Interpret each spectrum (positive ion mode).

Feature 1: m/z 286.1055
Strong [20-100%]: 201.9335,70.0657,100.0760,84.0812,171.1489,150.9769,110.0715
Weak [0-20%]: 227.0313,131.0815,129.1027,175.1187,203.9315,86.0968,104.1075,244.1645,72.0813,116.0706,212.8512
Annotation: Mass differences fit C3H9N to 227.0313. By mass alone: 131.0815 C5H11N2O2+, 129.1027 C6H13N2O+, 116.0706 C5H10NO2+, 110.0715 C5H8N3+, 104.1075 C5H14NO+, 100.0760 C5H10NO+, 86.0968 C5H12N+, 84.0812 C5H10N+, 72.0813 C4H10N+, 70.0657 C4H8N+. Commonly read as 110.0715 (histidine immonium), 84.0812 (lysine or pipecolate immonium), 70.0657 (proline immonium), though other structures fit. Elutes at 19 s.

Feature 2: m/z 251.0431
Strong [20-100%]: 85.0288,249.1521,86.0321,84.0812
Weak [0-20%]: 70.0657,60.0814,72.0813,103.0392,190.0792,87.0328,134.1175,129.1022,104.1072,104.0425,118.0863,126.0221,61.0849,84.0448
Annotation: By mass alone: 103.0392 C4H7O3+, 85.0288 C4H5O2+, 84.0812 C5H10N+, 72.0813 C4H10N+, 70.0657 C4H8N+, 60.0814 C3H10N+. Commonly read as 85.0288 (the acylcarnitine marker), 84.0812 (lysine or pipecolate immonium), 70.0657 (proline immonium), though other structures fit. Elutes at 21 s.

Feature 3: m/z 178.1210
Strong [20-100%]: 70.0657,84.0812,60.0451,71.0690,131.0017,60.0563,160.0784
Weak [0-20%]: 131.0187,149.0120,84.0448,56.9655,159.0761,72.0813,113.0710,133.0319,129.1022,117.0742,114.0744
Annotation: By mass alone: 84.0812 C5H10N+, 84.0448 C4H6NO+, 72.0813 C4H10N+, 70.0657 C4H8N+, 60.0451 C2H6NO+. Commonly read as 84.0812 (lysine or pipecolate immonium), 70.0657 (proline immonium), though other structures fit. Elutes at 22 s.

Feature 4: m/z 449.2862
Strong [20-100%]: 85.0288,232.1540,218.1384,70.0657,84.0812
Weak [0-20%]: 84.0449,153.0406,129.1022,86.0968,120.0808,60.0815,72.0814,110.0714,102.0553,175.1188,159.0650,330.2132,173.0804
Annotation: Candidate ion formulas, none certain: C21H41N2O8+ (87% of fragment height). By mass alone: 120.0808 C8H10N+, 110.0714 C5H8N3+, 102.0553 C4H8NO2+, 86.0968 C5H12N+, 85.0288 C4H5O2+, 84.0812 C5H10N+, 84.0449 C4H6NO+, 72.0814 C4H10N+, 70.0657 C4H8N+, 60.0815 C3H10N+. Commonly read as 85.0288 (the acylcarnitine marker), 84.0812 (lysine or pipecolate immonium), 84.0449 (glutamate or glutamine fragment), though other structures fit. Elutes at 32 s.

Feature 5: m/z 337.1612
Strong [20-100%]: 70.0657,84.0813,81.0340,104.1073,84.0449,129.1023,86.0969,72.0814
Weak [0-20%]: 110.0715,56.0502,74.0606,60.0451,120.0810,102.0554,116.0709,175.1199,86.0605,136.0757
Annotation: Candidate ion formulas, none certain: C13H25N2O8+ (89% of fragment height). The first would be C13H24N2O8 as [M+H]+. Assuming C13H25N2O8+: assigned ions: 136.0757 C8H10NO+, 129.1023 C6H13N2O+, 120.0810 C8H10N+, 116.0709 C5H10NO2+, 104.1073 C5H14NO+, 102.0554 C4H8NO2+, 86.0969 C5H12N+, 86.0605 C4H8NO+, 84.0813 C5H10N+, 84.0449 C4H6NO+, 81.0340 C5H5O+, 74.0606 C3H8NO+, 72.0814 C4H10N+, 70.0657 C4H8N+, 60.0451 C2H6NO+, 56.0502 C3H6N+. Elutes at 34 s.

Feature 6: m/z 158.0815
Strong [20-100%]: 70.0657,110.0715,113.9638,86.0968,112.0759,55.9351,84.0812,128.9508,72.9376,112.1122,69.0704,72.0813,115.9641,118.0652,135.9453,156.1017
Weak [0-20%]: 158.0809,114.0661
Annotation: Ion formula probably C7H12NO3+. Elutes at 42 s.

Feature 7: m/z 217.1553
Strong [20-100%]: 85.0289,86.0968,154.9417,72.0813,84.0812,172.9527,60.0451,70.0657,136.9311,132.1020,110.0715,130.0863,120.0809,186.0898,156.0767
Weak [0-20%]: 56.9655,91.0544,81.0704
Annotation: Ion formula probably C10H21N2O3+. This spectrum alone may not be enough to confirm it. Elutes at 83 s.
Annotated peaks: 60.0451 C2H6NO+ (C8H15NO2 lost); 70.0657 C4H8N+ (C6H13NO3 lost); 72.0813 C4H10N+ (C6H11NO3 lost); 81.0704 C6H9+ (C4H12N2O3 lost); 84.0812 C5H10N+ (C5H11NO3 lost); 85.0289 C4H5O2+ (C6H16N2O lost); 86.0968 C5H12N+ (C5H9NO3 lost); 91.0544 C7H7+ (C3H14N2O3 lost); 120.0809 C8H10N+ (C2H11NO3 lost); 130.0863 C6H12NO2+ (C4H9NO lost); 132.1020 C6H14NO2+ (C4H7NO lost)

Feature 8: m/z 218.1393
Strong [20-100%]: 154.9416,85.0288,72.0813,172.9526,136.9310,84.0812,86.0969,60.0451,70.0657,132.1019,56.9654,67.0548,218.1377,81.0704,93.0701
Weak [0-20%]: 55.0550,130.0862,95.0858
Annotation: Ion formula probably C10H20NO4+. Elutes at 97 s.
Annotated peaks: 55.0550 C4H7+ (C6H13NO4 lost); 60.0451 C2H6NO+ (C8H14O3 lost); 67.0548 C5H7+ (C5H13NO4 lost); 70.0657 C4H8N+ (C6H12O4 lost); 72.0813 C4H10N+ (C6H10O4 lost); 81.0704 C6H9+ (C4H11NO4 lost); 84.0812 C5H10N+ (C5H10O4 lost); 85.0288 C4H5O2+ (C6H15NO2 lost); 86.0969 C5H12N+ (C5H8O4 lost); 93.0701 C7H9+ (C3H11NO4 lost); 95.0858 C7H11+ (C3H9NO4 lost); 130.0862 C6H12NO2+ (C4H8O2 lost); 132.1019 C6H14NO2+ (C4H6O2 lost); 218.1377 precursor

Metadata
Organism or sample type: Mus musculus
Instrument: Q Exactive Plus
Preparation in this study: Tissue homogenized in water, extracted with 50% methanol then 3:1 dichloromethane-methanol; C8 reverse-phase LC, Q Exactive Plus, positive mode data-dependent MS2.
This injection: intestine segment position: A; material: large intestine tissue; health: acute Chagas disease (T. cruzi infected); treatment: carnitine; time: 10 days of treatment
Dataset: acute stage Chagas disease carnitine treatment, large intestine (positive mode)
